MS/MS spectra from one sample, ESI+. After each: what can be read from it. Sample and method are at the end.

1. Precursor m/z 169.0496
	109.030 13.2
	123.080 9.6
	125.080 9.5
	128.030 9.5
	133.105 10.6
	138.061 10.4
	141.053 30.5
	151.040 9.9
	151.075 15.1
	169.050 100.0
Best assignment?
Tentative composition C8H9O4+. It comes off at 2.2 min.

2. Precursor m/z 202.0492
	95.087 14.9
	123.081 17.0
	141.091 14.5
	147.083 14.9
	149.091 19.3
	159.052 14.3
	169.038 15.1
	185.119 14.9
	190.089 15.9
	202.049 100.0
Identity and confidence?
Unknown. It comes off at 2.2 min.

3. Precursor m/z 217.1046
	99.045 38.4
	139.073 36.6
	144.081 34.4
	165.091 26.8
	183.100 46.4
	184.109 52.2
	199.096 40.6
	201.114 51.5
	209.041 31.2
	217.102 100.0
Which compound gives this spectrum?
Unassigned. It comes off at 2.2 min.

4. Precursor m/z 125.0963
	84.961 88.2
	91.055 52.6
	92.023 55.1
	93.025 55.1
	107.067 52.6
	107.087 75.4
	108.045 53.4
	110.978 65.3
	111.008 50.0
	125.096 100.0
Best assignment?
Tentative composition C8H13O+. It comes off at 2.3 min.

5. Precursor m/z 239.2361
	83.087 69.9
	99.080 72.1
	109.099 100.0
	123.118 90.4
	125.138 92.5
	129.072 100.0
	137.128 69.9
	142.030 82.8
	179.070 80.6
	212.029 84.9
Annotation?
Tentative composition C16H31O+. A better scan would help confirm this. Some main peaks are unassigned, so the spectrum may be mixed. It comes off at 2.3 min.

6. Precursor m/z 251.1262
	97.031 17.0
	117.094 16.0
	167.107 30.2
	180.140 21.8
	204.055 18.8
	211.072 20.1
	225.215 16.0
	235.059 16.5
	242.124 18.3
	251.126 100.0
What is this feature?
Tentative composition C12H20NaO4+. This ion alone may not settle the call. Some main peaks are unassigned, so the spectrum may be mixed. It comes off at 2.3 min.

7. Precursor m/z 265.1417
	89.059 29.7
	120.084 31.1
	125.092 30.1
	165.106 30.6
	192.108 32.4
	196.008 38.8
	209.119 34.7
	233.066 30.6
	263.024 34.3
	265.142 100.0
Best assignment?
Tentative composition C13H22NaO4+. This ion alone may not settle the call. Some main peaks are unassigned, so the spectrum may be mixed. It comes off at 2.3 min.

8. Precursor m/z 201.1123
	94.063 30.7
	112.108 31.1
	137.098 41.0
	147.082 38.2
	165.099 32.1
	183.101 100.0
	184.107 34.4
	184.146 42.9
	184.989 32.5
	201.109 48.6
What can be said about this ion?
Tentative composition C10H17O4+. Some main peaks are unassigned, so the spectrum may be mixed. It comes off at 2.3 min.

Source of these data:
Sample origin: Homo sapiens
Acquired on: maXis
Study design: MS/MS data were collected from the skin of people living in towns and from surfaces in their homes (walls and floors of living room, bedroom, kitchen and bathroom). The study looks at how urbanization and house features shape the chemistry of skin and the built environment.
Sample: material: skin of right hand
Study: Amazon urbanization skin and environmental samples
